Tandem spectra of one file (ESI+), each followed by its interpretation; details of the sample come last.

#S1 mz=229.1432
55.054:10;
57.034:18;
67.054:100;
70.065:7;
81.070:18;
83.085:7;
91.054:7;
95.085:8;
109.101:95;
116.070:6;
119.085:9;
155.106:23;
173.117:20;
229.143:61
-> Likely formula C12H20O4 ([M+H]+, ion C12H21O4+). Elutes at 2.6 min.
Peak formulas, by exact mass: 55.054 = C4H7+ loss of C8H14O4 | 57.034 = C3H5O+ loss of C9H16O3 | 67.054 = C5H7+ loss of C7H14O4 | 81.070 = C6H9+ loss of C6H12O4 | 83.085 = C6H11+ loss of C6H10O4 | 91.054 = C7H7+ loss of C5H14O4 | 95.085 = C7H11+ loss of C5H10O4 | 109.101 = C8H13+ loss of C4H8O4 | 119.085 = C9H11+ loss of C3H10O4 | 155.106 = C9H15O2+ loss of C3H6O2 | 173.117 = C9H17O3+ loss of C3H4O | 229.143 = precursor

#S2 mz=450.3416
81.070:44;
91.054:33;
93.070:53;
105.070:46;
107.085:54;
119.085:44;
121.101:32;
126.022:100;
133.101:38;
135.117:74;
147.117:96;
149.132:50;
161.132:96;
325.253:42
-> Small ions: 161.132 C12H17+, 149.132 C11H17+, 147.117 C11H15+, 135.117 C10H15+, 133.101 C10H13+, 121.101 C9H13+, 119.085 C9H11+, 107.085 C8H11+, 105.070 C8H9+, 93.070 C7H9+, 91.054 C7H7+, 81.070 C6H9+. Commonly read as 91.054 (benzyl or tropylium), though other structures fit. Elutes at 2.6 min.

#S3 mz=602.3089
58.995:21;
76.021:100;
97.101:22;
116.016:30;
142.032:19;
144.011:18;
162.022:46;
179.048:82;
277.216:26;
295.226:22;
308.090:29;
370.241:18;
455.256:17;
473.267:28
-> Likely formula C28H47N3O9S ([M+H]+, ion C28H48N3O9S+). Likely class: Carboxylic acids and derivatives. Elutes at 2.6 min.
Peak formulas, by exact mass: 58.995 = C2H3S+ | 76.021 = C2H6NS+ | 97.101 = C7H13+ | 116.016 = C4H6NOS+ | 142.032 = C6H8NOS+ | 144.011 = C5H6NO2S+ | 162.022 = C5H8NO3S+ | 277.216 = C18H29O2+ | 295.226 = C18H31O3+ | 370.241 = C20H36NO3S+ | 455.256 = C23H39N2O5S+ loss of C5H9NO4 | 473.267 = C23H41N2O6S+ loss of C5H7NO3

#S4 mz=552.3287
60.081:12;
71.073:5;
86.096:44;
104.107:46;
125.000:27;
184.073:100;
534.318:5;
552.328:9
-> A weak lead: LPC 18:2;O2, C26H50NO9P, [M+H]+. Elutes at 2.6 min.
Peak formulas, by exact mass: 60.081 = C3H10N+ | 86.096 = C5H12N+ | 104.107 = C5H14NO+ | 125.000 = C2H6O4P+ | 184.073 = C5H15NO4P+ | 534.318 = C26H49NO8P+ loss of H2O | 552.328 = precursor

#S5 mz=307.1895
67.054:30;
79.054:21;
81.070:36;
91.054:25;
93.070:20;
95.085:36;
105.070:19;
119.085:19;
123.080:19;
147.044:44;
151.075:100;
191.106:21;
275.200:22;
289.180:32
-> [M+H]+ of C18H26O4; best candidate, uncertain: 5'-Carboxy-gamma-chromanol, Cc1c(O)cc2c(c1C)OC(C)(CCCC(C)C(=O)O)CC2. Elutes at 2.6 min.
Peak formulas, by exact mass: 67.054 = C5H7+ | 79.054 = C6H7+ | 81.070 = C6H9+ | 91.054 = C7H7+ | 93.070 = C7H9+ | 95.085 = C7H11+ | 105.070 = C8H9+ | 119.085 = C9H11+ loss of C9H16O4 | 123.080 = C8H11O+ loss of C10H16O3 | 147.044 = C9H7O2+ loss of C9H20O2 | 151.075 = C9H11O2+ loss of C9H16O2 | 191.106 = C12H15O2+ loss of C6H12O2 | 289.180 = C18H25O3+ loss of H2O
Structure candidates for C18H26O4 [M+H]+, most likely first: 5'-Carboxy-gamma-chromanol, Cc1c(O)cc2c(c1C)OC(C)(CCCC(C)C(=O)O)CC2, p=60% | other, p=40%

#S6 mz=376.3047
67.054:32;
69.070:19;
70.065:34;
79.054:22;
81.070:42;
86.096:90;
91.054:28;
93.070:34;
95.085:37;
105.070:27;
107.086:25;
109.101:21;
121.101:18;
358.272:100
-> Best ion formula, uncertain: C20H42NO5+. This ion alone may not settle the call. Elutes at 2.7 min.
Peak formulas, by exact mass: 67.054 = C5H7+ | 69.070 = C5H9+ | 70.065 = C4H8N+ | 79.054 = C6H7+ | 81.070 = C6H9+ | 86.096 = C5H12N+ | 91.054 = C7H7+ | 93.070 = C7H9+ | 95.085 = C7H11+ | 105.070 = C8H9+ | 107.086 = C8H11+ | 109.101 = C8H13+ | 121.101 = C9H13+

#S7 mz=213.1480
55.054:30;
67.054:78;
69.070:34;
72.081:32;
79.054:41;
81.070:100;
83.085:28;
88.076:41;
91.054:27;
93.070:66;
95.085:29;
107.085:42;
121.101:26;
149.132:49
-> Neutral losses: CH2O2 + H2O to 149.132. Small ions: 149.132 C11H17+, 121.101 C9H13+, 107.085 C8H11+, 95.085 C7H11+, 93.070 C7H9+, 83.085 C6H11+, 81.070 C6H9+, 79.054 C6H7+, 69.070 C5H9+, 67.054 C5H7+, 55.054 C4H7+. Elutes at 2.7 min.

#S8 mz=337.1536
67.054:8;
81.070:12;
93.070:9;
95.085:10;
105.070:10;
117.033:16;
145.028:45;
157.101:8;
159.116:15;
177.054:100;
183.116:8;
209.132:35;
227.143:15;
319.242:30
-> [M+H]+ of C20H20N2O3; best candidate, uncertain: COc1cc(C=CC(=O)NCCc2c[nH]c3ccccc23)ccc1O. Elutes at 2.7 min.
Peak formulas, by exact mass: 67.054 = C5H7+ | 81.070 = C6H9+ | 93.070 = C7H9+ | 95.085 = C7H11+ | 105.070 = C8H9+ | 117.033 = C8H5O+ | 145.028 = C9H5O2+ loss of C11H16N2O | 157.101 = C12H13+ loss of C8H8N2O3 | 159.116 = C12H15+ loss of C8H6N2O3 | 177.054 = C10H9O3+ loss of C10H12N2 | 183.116 = C14H15+ loss of C6H6N2O3 | 209.132 = C16H17+ loss of C4H4N2O3 | 227.143 = C16H19O+ loss of C4H2N2O2
Structure candidates for C20H20N2O3 [M+H]+, most likely first: COc1cc(C=CC(=O)NCCc2c[nH]c3ccccc23)ccc1O, p=56% | other, p=44%

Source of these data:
Sample origin: Mus musculus
MS platform: Q Exactive
Study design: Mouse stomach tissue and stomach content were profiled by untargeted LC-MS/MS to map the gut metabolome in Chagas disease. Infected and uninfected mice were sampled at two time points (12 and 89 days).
Sample metadata: method: C8 reverse phase, positive ESI, Q Exactive Plus, ddMS2; material: stomach tissue; health: uninfected; time: 89 days; stomach position: middle
Dataset: Mice GIMap Stomach Positive
